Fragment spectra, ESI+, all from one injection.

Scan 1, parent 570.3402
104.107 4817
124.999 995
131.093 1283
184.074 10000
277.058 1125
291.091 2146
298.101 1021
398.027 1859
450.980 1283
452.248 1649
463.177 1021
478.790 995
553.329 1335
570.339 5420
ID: The ion is C26H53NO10P+. This scan alone may not settle the call. RT 262 s.

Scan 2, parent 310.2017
79.053 605
85.028 9473 "C4H5O2+"
86.034 301
107.048 282
121.100 1023 "C9H13+"
123.041 161
125.057 374
131.083 282
144.101 454 "C7H14NO2+"
149.093 359
189.956 169
251.125 1206
252.125 172
310.201 10000 "precursor"
ID: The ion is C17H28NO4+. This scan alone may not settle the call. Confidence 0.97. RT 264 s.

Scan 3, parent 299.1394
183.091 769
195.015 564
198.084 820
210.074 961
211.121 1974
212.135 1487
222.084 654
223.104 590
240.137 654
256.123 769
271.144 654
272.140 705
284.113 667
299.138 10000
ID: Ion formula probably C17H19N2O3+. RT 264 s.

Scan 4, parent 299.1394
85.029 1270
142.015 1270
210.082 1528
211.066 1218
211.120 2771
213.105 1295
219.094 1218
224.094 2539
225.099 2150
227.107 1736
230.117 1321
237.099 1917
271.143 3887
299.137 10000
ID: Neutral losses: CO to 271.143. Ranked ion formulas (unconfirmed): C17H19N2O3+ (score 0.30, explains 32%). RT 265 s.

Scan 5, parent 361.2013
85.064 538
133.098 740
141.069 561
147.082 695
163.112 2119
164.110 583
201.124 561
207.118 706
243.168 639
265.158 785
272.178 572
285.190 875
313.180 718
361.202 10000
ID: The ion is C21H29O5+. RT 268 s.

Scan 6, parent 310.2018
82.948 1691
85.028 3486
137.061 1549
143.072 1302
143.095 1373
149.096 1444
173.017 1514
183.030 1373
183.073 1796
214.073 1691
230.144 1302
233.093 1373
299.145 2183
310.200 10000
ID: Ion formula probably C17H28NO4+. RT 268 s.

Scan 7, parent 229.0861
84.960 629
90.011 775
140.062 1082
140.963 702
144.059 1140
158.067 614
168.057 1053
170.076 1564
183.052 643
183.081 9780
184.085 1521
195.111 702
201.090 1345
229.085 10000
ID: Ion formula probably C14H13O3+. RT 272 s.

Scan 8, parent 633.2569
228.989 2407
238.179 2268 "C14H24NO2+"
253.091 3379 "C9H17O8+"
271.109 2964
286.130 3240 "C16H18N2O3+•"
299.096 5601
299.141 5928 "C20H17N3+•"
315.131 3564
443.936 2964
460.108 2268
478.222 2546 "C28H32NO6+"
556.108 2407
631.258 2454
633.258 10000 "precursor"
ID: Ion formula probably C33H37N4O9+. This spectrum alone may not be enough to confirm it. Confidence 0.74. RT 273 s.

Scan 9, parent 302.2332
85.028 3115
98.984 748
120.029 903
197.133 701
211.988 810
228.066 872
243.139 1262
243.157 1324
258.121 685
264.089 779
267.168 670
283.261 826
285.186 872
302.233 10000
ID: The ion is C16H32NO4+. This scan alone may not settle the call. RT 280 s.

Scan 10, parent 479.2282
187.075 1390 "C12H11O2+"
191.107 4314
192.109 1407
205.121 2190 "C13H17O2+"
215.070 1449 "C13H11O3+"
215.107 1205 "C14H15O2+"
273.184 2283 "C18H25O2+"
285.185 4287 "C19H25O2+"
286.191 1719
300.162 1137
303.195 10000 "C19H27O3+"
304.197 2073
476.198 1221
477.202 1272
ID: Ion formula probably C25H35O9+. Confidence 0.78. RT 281 s.
Ranked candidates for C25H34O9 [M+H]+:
  4-Hadg, CC12CCC3C(CCC4=C(OC5OC(C(=O)O)C(O)C(O)C5O)C(=O)CCC43C)C1CCC2=O (15%)
  none of these (85%)

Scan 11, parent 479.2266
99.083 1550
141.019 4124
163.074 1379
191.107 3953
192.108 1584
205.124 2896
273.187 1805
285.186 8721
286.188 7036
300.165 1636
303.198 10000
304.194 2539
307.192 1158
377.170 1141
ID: The ion is C25H35O9+. This scan alone may not settle the call. RT 282 s.

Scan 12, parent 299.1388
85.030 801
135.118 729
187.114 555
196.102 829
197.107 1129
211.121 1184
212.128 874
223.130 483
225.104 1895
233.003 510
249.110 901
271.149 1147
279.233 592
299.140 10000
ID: Ion formula probably C17H19N2O3+. RT 284 s.

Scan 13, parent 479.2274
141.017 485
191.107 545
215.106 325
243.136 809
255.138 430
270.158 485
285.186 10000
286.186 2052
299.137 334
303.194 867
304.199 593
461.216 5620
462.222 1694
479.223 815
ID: Ion formula probably C25H35O9+. This scan alone may not settle the call. RT 285 s.

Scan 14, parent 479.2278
152.071 1145
191.106 1610 "C12H15O2+"
194.083 646
243.138 873 "C16H19O2+"
285.185 10000 "C19H25O2+"
286.188 2438
287.139 726
299.140 1486
303.197 1236
304.195 771
313.168 771
461.220 4285
462.223 907
479.229 930 "precursor"
ID: Ion formula probably C25H35O9+. This scan alone may not settle the call. Confidence 0.90. RT 287 s.
Ranked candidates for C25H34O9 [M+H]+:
  4-methoxy-17beta-estradiol 3-O-(beta-glucuronate), COc1c(OC2OC(C(=O)O)C(O)C(O)C2O)ccc2c1CCC1C2CCC2(C)C(O)CCC12 (6%)
  2-methoxy-17beta-estradiol 3-O-(beta-glucuronate), COc1cc2c(cc1OC1OC(C(=O)O)C(O)C(O)C1O)CCC1C2CCC2(C)C(O)CCC12 (5%)
  none of these (89%)

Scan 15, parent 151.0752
89.057 291
91.054 449 "C7H7+ (C2H4O2 lost)"
105.069 757 "C8H9+ (CH2O2 lost)"
107.086 10000 "C8H11+ (CO2 lost)"
108.088 907
109.068 343
110.972 475
124.078 370
133.070 449
135.005 238
135.040 378
142.051 282
149.067 255
151.076 6592 "precursor"
ID: Ion C9H11O2+, likely [M+H]+ of C9H10O2; structure open. Likely class: Benzene and substituted derivatives. This scan alone may not settle the call. Confidence 0.92. RT 288 s.
Ranked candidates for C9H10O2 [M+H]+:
  3,4-Dimethylbenzoic acid, Cc1ccc(C(=O)O)cc1C (21%)
  Hydrocinnamic acid, O=C(O)CCc1ccccc1 (8%)
  3,5-dimethylbenzoic acid, Cc1cc(C)cc(C(=O)O)c1 (7%)
  2,3-dimethylbenzoic acid, Cc1cccc(C(=O)O)c1C (6%)
  2,4-dimethylbenzoic acid, Cc1ccc(C(=O)O)c(C)c1 (5%)
  none of these (53%)

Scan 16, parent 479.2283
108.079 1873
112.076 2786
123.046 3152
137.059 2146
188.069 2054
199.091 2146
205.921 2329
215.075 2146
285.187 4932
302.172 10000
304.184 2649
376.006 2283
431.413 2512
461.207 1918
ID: Ion formula probably C26H31N4O5+. This scan alone may not settle the call. RT 288 s.

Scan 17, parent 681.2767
210.082 569
225.105 1144
239.121 590
240.120 564
271.142 564
285.121 1118
299.139 10000
300.144 2568
369.146 1041
411.163 820 "C25H22F2N2Na+"
429.164 7310
430.173 1692
431.169 851
649.254 1010
ID: Likely Paroxetine, Fc1ccc(C2CCNCC2COc2ccc3c(c2)OCO3)cc1 (C19H20FNO3, [2M+Na]+). This ion alone may not settle the call. Confidence 0.84. RT 289 s.

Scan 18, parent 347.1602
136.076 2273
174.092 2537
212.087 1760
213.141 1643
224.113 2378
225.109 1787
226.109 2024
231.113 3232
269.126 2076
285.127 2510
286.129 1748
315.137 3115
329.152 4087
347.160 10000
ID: Ion formula probably C18H23N2O5+. This scan alone may not settle the call. RT 289 s.

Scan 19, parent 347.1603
115.039 2284 "C5H7O3+"
136.074 2296
174.092 5156
190.087 3823 "C11H12NO2+"
212.092 4399 "C10H14NO4+"
215.119 2128
216.102 2656 "C13H14NO2+"
231.113 5806 "C13H15N2O2+"
233.127 3569
269.130 2717
301.151 2140
315.134 3076 "C17H19N2O4+ (CH4O lost)"
329.151 7090
347.160 10000 "precursor"
ID: Ion C18H23N2O5+, likely [M+H]+ of C18H22N2O5; structure open. Confidence 0.91. RT 290 s.

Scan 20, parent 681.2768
212.129 877
225.102 965
254.115 862
271.140 1082 "C14H20N2NaO2+"
299.140 10000
300.144 4517
369.144 1287
429.171 5879 "C24H26FO6+"
430.168 2280
468.133 1155
522.281 862
649.245 1622
650.251 1024
681.283 921
ID: Likely Paroxetine, Fc1ccc(C2CCNCC2COc2ccc3c(c2)OCO3)cc1 (C19H20FNO3, [2M+Na]+). This ion alone may not settle the call. Confidence 0.74. RT 290 s.

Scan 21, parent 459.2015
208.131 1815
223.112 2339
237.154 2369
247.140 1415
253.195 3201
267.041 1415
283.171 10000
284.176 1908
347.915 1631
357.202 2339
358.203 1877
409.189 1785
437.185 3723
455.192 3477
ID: Ion formula probably C25H31O8+. This scan alone may not settle the call. Some main peaks are unassigned, so the spectrum may be mixed. RT 290 s.

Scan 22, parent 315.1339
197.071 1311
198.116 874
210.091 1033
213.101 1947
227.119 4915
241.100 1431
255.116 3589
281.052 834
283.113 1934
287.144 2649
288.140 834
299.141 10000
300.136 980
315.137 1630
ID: Ion formula probably C17H19N2O4+. RT 292 s.

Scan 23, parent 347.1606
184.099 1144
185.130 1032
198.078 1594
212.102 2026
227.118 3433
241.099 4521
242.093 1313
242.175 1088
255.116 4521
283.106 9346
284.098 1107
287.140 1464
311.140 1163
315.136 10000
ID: Ion formula probably C18H23N2O5+. This scan alone may not settle the call. RT 293 s.

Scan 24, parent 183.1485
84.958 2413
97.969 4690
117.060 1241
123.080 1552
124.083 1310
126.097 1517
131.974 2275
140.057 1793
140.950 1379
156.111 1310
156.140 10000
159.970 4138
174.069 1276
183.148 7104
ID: The ion is C10H19N2O+. This scan alone may not settle the call. Some main peaks are unassigned, so the spectrum may be mixed. RT 294 s.

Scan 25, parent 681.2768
152.074 1827 "C8H9FN2+•"
187.085 1205 "C6H13FN2NaO2+"
211.124 1124
225.098 1144
294.099 1185
297.117 1085 "C16H16F2N2Na+"
299.136 10000
301.147 1144
369.139 2189
384.033 1165
429.169 4438
507.992 1165
649.251 1526
681.274 2529 "precursor"
ID: [2M+Na]+ of C19H20FNO3; probably Paroxetine, Fc1ccc(C2CCNCC2COc2ccc3c(c2)OCO3)cc1 or a near isomer. This ion alone may not settle the call. Confidence 0.72. RT 295 s.

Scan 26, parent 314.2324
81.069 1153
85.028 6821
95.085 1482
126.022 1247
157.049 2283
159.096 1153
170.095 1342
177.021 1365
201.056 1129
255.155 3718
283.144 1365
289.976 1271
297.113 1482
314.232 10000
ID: The ion is C17H32NO4+. RT 295 s.

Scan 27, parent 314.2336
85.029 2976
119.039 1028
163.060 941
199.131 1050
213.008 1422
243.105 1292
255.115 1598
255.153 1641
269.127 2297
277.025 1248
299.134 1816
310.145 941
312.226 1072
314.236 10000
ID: Low-mass fragments fit 85.029 C4H5O2+. RT 296 s.

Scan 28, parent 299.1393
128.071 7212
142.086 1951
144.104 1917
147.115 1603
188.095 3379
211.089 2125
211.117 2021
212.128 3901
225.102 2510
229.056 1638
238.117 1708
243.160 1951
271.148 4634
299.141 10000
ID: Low-mass fragments fit 128.071 C6H10NO2+. RT 300 s.

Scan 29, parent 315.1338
85.028 2096 "C4H5O2+"
136.075 451 "C8H10NO+"
148.076 563 "C9H10NO+"
173.080 267 "C8H13O4+"
186.090 325
191.077 273
213.101 277 "C13H13N2O+"
227.118 337 "C14H15N2O+ (C3H4O3 lost)"
255.113 333 "C15H15N2O2+ (C2H4O2 lost)"
255.158 472
269.131 623
287.138 829 "C16H19N2O3+ (CO lost)"
297.124 575 "C17H17N2O3+ (H2O lost)"
315.134 10000 "precursor"
ID: Ion C17H19N2O4+, likely [M+H]+ of C17H18N2O4; structure open. Confidence 0.79. RT 302 s.
Ranked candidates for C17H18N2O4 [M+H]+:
  CC(=O)c1ccc(NC(=O)c2noc3c2CC(O)CCC3)cc1 (in silico) (5%)
  CC(=O)c1ccc(NC(=O)c2noc3c2CCCC(O)C3)cc1 (in silico) (5%)
  CC(=O)c1ccc(NC(=O)c2noc3c2CCCCC3)c(O)c1 (in silico) (3%)
  none of these (87%)

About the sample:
Sample origin: Homo sapiens
Instrument: maXis 4G
Preparation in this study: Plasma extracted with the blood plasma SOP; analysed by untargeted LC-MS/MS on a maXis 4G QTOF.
Material: blood plasma
Clinical group: healthy
Dataset: Nobel twin study blood plasma
Repository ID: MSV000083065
